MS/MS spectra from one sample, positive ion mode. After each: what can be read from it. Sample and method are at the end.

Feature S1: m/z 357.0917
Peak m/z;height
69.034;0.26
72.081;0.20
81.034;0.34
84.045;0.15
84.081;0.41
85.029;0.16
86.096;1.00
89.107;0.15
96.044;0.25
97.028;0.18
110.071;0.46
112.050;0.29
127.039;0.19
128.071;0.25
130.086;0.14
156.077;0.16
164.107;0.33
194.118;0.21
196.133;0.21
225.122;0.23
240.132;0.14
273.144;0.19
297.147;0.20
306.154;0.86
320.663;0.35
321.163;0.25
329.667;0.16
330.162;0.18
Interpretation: Fragments with one fitting formula: 156.077 C6H10N3O2+, 128.071 C6H10NO2+, 127.039 C6H7O3+, 112.050 C4H6N3O+, 110.071 C5H8N3+, 97.028 C5H5O2+, 96.044 C5H6NO+, 89.107 C4H13N2+, 86.096 C5H12N+, 85.029 C4H5O2+, 84.081 C5H10N+, 84.045 C4H6NO+, 81.034 C5H5O+, 72.081 C4H10N+, 69.034 C4H5O+. Formula: undetermined. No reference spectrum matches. Eluted at 0.3 min.

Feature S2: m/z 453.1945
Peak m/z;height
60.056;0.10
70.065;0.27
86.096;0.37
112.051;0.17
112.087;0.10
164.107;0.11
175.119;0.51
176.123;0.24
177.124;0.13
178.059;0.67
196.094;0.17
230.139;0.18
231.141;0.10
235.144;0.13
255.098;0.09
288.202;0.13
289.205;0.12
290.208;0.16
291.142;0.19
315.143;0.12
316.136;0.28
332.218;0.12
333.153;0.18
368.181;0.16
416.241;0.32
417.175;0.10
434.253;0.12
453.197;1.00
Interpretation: Ion C18H30N4NaO8+, likely [M+Na]+ of C18H30N4O8; structure open. Likely class: Carboxylic acids and derivatives. Another ion of the same compound would help confirm this. (p = 0.82). Eluted at 0.3 min.
Fragment ions: 70.065: C4H8N+ | 86.096: C5H12N+ | 112.051: C4H6N3O+ | 112.087: C5H10N3+ | 164.107: C10H14NO+ | 175.119: C6H15N4O2+ | 178.059: C6H9N3NaO2+ | 196.094: C8H15NNaO3+ | 230.139: C11H20NO4+ | 235.144: C13H19N2O2+ | 255.098: C11H15N2O5+ loss of C7H15N2NaO3 | 290.208: C13H28N3O4+ loss of C5H2NNaO4 | 316.136: C12H23NNaO7+ loss of C6H7N3O | 332.218: C15H30N3O5+ loss of C3NNaO3 | 453.197: precursor

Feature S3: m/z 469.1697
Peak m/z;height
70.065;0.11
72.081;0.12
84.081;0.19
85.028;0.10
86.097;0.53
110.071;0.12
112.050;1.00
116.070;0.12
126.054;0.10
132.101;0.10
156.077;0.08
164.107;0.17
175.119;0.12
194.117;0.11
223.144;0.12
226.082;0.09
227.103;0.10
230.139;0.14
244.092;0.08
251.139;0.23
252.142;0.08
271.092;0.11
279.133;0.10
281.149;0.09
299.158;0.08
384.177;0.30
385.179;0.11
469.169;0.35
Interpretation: Best ion formula, uncertain: C18H30KN4O8+. Another ion of the same compound would help confirm this. (p = 0.73). Eluted at 0.4 min.
Fragment ions: 70.065: C4H8N+ | 72.081: C4H10N+ | 84.081: C5H10N+ | 85.028: C4H5O2+ | 86.097: C5H12N+ | 110.071: C5H8N3+ | 112.050: C4H6N3O+ | 116.070: C5H10NO2+ | 126.054: C6H8NO2+ | 132.101: C6H14NO2+ | 156.077: C6H10N3O2+ | 164.107: C10H14NO+ | 175.119: C6H15N4O2+ | 194.117: C11H16NO2+ | 223.144: C12H19N2O2+ | 226.082: C9H12N3O4+ | 227.103: C10H15N2O4+ | 230.139: C11H20NO4+ | 251.139: C13H19N2O3+ | 271.092: C11H15N2O6+ loss of C7H15KN2O2 | 279.133: C14H19N2O4+ loss of C4H11KN2O4 | 281.149: C14H21N2O4+ loss of C4H9KN2O4 | 384.177: C17H26N3O7+ loss of CH4KNO | 469.169: precursor

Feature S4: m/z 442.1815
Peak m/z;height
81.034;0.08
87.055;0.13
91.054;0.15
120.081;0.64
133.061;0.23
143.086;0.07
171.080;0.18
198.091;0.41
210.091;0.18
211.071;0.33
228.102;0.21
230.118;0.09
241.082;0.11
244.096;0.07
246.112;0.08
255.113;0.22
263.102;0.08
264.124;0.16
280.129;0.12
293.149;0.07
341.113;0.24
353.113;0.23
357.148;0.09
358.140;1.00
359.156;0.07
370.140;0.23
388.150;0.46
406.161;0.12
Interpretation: Mass differences fit 2 H2O to 406.161, 3 H2O to 388.150, C6H10O5 to 280.129. Ranked ion formulas (unconfirmed): C19H28N3O9+, score 0.65. Top candidate: [M+H]+ of C19H27N3O9. If C19H28N3O9+: peaks explained: 406.161 C19H24N3O7+, 388.150 C19H22N3O6+, 370.140 C19H20N3O5+, 358.140 C18H20N3O5+, 353.113 C19H17N2O5+, 341.113 C18H17N2O5+, 293.149 C15H21N2O4+, 280.129 C13H18N3O4+, 263.102 C13H15N2O4+, 246.112 C14H16NO3+, 244.096 C14H14NO3+, 241.082 C10H13N2O5+, 230.118 C14H16NO2+, 228.102 C14H14NO2+, 211.071 C9H11N2O4+, 210.091 C14H12NO+, 198.091 C13H12NO+, 171.080 C12H11O+, 143.086 C11H11+, 133.061 C4H9N2O3+, 120.081 C8H10N+, 91.054 C7H7+, 87.055 C3H7N2O+, 81.034 C5H5O+. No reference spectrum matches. Eluted at 0.4 min.

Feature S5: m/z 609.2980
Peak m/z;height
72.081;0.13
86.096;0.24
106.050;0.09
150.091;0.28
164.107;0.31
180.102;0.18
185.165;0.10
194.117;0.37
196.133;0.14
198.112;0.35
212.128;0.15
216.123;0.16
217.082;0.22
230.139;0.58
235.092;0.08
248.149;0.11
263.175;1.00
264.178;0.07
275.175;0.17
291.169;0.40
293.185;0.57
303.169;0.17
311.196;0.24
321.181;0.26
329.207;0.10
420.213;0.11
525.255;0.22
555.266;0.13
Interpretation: Mass differences fit 3 H2O to 555.266. Fragments with one fitting formula: 164.107 C10H14NO+, 150.091 C9H12NO+, 106.050 C3H8NO3+, 86.096 C5H12N+, 72.081 C4H10N+. Formula: undetermined. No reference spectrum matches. Eluted at 0.5 min.

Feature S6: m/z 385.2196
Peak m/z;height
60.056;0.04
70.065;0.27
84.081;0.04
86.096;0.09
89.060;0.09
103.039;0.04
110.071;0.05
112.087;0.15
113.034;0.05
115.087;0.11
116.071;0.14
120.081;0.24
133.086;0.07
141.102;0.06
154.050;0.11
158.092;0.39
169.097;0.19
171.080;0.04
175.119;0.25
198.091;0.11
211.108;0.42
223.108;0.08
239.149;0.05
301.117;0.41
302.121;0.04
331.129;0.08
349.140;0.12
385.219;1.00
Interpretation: Fragments with one fitting formula: 169.097 C8H13N2O2+, 158.092 C6H12N3O2+, 154.050 C7H8NO3+, 133.086 C6H13O3+, 120.081 C8H10N+, 116.071 C5H10NO2+, 115.087 C5H11N2O+, 113.034 C4H5N2O2+, 112.087 C5H10N3+, 110.071 C5H8N3+, 103.039 C4H7O3+, 89.060 C4H9O2+, 86.096 C5H12N+, 84.081 C5H10N+, 70.065 C4H8N+. Formula: undetermined. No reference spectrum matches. Eluted at 0.6 min.

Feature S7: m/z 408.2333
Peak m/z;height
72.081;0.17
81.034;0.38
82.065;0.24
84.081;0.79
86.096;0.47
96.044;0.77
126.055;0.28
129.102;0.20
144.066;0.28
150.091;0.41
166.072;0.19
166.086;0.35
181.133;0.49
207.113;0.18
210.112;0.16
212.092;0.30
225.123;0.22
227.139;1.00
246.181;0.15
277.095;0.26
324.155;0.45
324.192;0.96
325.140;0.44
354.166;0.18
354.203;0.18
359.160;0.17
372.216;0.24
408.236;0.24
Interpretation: Mass differences fit 3 H2O to 354.203, C6H10O5 to 246.181. Fragments with one fitting formula: 166.072 C6H8N5O+, 150.091 C9H12NO+, 144.066 C6H10NO3+, 129.102 C6H13N2O+, 126.055 C6H8NO2+, 96.044 C5H6NO+, 86.096 C5H12N+, 84.081 C5H10N+, 82.065 C5H8N+, 81.034 C5H5O+, 72.081 C4H10N+. Formula: undetermined. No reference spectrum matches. Eluted at 0.6 min.

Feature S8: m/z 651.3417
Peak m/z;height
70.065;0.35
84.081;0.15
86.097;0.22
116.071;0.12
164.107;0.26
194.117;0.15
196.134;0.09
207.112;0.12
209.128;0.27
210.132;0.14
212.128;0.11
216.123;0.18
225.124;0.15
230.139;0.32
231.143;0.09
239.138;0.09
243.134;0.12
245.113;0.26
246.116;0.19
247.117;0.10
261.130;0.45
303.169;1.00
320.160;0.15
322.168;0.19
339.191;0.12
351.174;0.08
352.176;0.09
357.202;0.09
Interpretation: Fragments with one fitting formula: 164.107 C10H14NO+, 116.071 C5H10NO2+, 86.097 C5H12N+, 84.081 C5H10N+, 70.065 C4H8N+. Formula: undetermined. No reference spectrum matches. Eluted at 0.6 min.

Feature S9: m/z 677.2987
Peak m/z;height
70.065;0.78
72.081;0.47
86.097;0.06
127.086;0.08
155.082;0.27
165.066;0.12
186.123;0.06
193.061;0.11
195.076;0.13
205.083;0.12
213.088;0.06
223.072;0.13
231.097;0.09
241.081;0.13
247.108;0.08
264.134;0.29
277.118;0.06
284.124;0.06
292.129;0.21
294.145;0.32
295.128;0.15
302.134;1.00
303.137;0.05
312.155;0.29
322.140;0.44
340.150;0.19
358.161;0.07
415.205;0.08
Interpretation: Fragments with one fitting formula: 155.082 C7H11N2O2+, 127.086 C6H11N2O+, 86.097 C5H12N+, 72.081 C4H10N+, 70.065 C4H8N+. Ranked ion formulas (unconfirmed): C27H45N6O14+, score 0.13. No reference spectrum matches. Eluted at 0.6 min.

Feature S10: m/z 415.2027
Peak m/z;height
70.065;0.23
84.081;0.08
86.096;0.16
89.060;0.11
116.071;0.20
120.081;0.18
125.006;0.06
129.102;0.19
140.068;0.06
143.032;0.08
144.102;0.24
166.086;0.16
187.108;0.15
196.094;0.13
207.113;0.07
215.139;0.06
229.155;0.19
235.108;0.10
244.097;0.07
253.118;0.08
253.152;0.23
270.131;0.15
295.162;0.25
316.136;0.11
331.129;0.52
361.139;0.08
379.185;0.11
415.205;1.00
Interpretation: Ion C17H32N2NaO8+, likely [M+Na]+ of C17H32N2O8; structure open. (p = 0.81). Eluted at 0.7 min.
Fragment ions: 70.065: C4H8N+ | 84.081: C5H10N+ | 86.096: C5H12N+ | 89.060: C4H9O2+ | 116.071: C5H10NO2+ | 120.081: C8H10N+ | 129.102: C6H13N2O+ | 140.068: C5H11NNaO2+ | 143.032: C4H8NaO4+ | 144.102: C7H14NO2+ | 166.086: C9H12NO2+ | 187.108: C8H15N2O3+ | 196.094: C8H15NNaO3+ | 207.113: C11H15N2O2+ | 215.139: C10H19N2O3+ | 229.155: C11H21N2O3+ loss of C6H11NaO5 | 244.097: C14H14NO3+ loss of C3H18NNaO5 | 253.152: C11H22N2NaO3+ loss of C6H10O5 | 270.131: C11H21NNaO5+ loss of C6H11NO3 | 295.162: C13H24N2NaO4+ loss of C4H8O4 | 316.136: C12H23NNaO7+ loss of C5H9NO | 415.205: precursor

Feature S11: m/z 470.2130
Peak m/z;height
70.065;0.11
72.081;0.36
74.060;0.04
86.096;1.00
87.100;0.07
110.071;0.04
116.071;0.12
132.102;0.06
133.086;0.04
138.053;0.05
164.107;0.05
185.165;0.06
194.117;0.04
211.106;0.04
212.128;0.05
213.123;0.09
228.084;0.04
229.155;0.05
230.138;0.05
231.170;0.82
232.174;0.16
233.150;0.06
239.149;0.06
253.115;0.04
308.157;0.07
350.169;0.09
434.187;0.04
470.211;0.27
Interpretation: Fragments with one fitting formula: 164.107 C10H14NO+, 132.102 C6H14NO2+, 116.071 C5H10NO2+, 86.096 C5H12N+, 72.081 C4H10N+, 70.065 C4H8N+. Ranked ion formulas (unconfirmed): C21H32N3O9+, score 0.30. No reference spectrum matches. Eluted at 0.7 min.

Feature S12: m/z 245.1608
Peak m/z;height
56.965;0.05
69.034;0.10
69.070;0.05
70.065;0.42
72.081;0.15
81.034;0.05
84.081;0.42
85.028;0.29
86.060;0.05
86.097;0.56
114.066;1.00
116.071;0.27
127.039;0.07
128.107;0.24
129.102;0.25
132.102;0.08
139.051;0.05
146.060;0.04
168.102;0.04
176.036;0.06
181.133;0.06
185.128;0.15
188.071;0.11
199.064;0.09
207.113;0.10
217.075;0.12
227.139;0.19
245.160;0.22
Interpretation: Ion C10H21N4O3+, likely [M+H]+ of C10H20N4O3; structure open. Likely class: Carboxylic acids and derivatives. A better scan would help confirm this. (p = 0.88). Eluted at 0.8 min.
Possible structures for C10H20N4O3 [M+H]+ (probability): CCC(C)C(NC(=O)CN(C)C(=N)N)C(=O)O: 9% | CC(C)CC(NC(=O)CN(C)C(=N)N)C(=O)O: 8% | something else: 83%
Fragment ions: 69.034: C4H5O+ loss of C6H16N4O2 | 69.070: C5H9+ loss of C5H12N4O3 | 70.065: C4H8N+ loss of C6H13N3O3 | 72.081: C4H10N+ loss of C6H11N3O3 | 81.034: C5H5O+ loss of C5H16N4O2 | 84.081: C5H10N+ loss of C5H11N3O3 | 85.028: C4H5O2+ loss of C6H16N4O | 86.060: C4H8NO+ loss of C6H13N3O2 | 86.097: C5H12N+ loss of C5H9N3O3 | 114.066: C4H8N3O+ loss of C6H13NO2 | 127.039: C6H7O3+ loss of C4H14N4 | 128.107: C7H14NO+ loss of C3H7N3O2 | 129.102: C6H13N2O+ loss of C4H8N2O2 | 132.102: C6H14NO2+ loss of C4H7N3O | 168.102: C9H14NO2+ loss of CH7N3O | 185.128: C9H17N2O2+ loss of CH4N2O | 245.160: precursor

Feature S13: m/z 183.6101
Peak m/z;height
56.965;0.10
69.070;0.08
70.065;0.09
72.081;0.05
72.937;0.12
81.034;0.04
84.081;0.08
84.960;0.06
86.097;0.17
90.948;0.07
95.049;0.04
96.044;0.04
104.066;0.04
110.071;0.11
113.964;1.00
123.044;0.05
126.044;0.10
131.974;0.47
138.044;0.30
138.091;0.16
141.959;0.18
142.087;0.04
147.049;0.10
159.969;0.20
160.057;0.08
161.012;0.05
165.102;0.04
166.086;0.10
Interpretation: Formula: undetermined. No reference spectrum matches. Eluted at 0.9 min.

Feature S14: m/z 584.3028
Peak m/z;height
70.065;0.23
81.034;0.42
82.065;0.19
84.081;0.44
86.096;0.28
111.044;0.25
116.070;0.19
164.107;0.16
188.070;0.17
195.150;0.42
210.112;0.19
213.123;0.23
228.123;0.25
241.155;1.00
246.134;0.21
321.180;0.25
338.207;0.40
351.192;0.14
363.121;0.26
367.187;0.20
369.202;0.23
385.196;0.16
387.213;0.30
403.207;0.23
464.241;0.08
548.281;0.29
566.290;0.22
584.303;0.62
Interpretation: Mass differences fit 2 H2O to 548.281. Fragments with one fitting formula: 164.107 C10H14NO+, 116.070 C5H10NO2+, 111.044 C6H7O2+, 86.096 C5H12N+, 84.081 C5H10N+, 82.065 C5H8N+, 81.034 C5H5O+, 70.065 C4H8N+. Formula: undetermined. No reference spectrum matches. Eluted at 1.0 min.

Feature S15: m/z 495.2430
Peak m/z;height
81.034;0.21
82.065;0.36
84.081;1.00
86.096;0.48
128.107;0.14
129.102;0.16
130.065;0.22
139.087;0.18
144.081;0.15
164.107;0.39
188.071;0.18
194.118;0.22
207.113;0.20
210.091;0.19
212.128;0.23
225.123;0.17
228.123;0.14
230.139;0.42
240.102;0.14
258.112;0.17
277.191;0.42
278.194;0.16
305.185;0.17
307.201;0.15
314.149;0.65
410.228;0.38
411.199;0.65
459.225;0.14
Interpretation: Best ion formula, uncertain: C23H35N4O8+. A better scan would help confirm this. (p = 0.56). Eluted at 1.1 min.
Fragment ions: 81.034: C5H5O+ | 82.065: C5H8N+ | 84.081: C5H10N+ | 86.096: C5H12N+ | 128.107: C7H14NO+ | 129.102: C6H13N2O+ | 130.065: C9H8N+ | 139.087: C7H11N2O+ | 144.081: C10H10N+ | 164.107: C10H14NO+ | 188.071: C11H10NO2+ | 194.118: C11H16NO2+ | 207.113: C11H15N2O2+ | 210.091: C14H12NO+ | 212.128: C11H18NO3+ | 225.123: C11H17N2O3+ | 228.123: C11H18NO4+ | 230.139: C11H20NO4+ | 240.102: C15H14NO2+ | 258.112: C15H16NO3+ | 277.191: C16H25N2O2+ | 305.185: C17H25N2O3+ loss of C6H10N2O5 | 307.201: C17H27N2O3+ loss of C6H8N2O5 | 314.149: C17H20N3O3+ loss of C6H15NO5 | 410.228: C20H32N3O6+ loss of C3H3NO2 | 411.199: C19H29N3O7+• | 459.225: C23H31N4O6+ loss of 2 H2O

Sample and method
Sample origin: Homo sapiens
Mass spectrometer: Q Exactive
Study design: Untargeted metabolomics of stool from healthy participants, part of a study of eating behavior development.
Clinical group: healthy
Material: stool
Method: C18 RP-UHPLC, Q Exactive, positive mode
Extract: ethanol-water (9:1)
Data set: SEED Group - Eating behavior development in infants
Keywords: Metabolomics
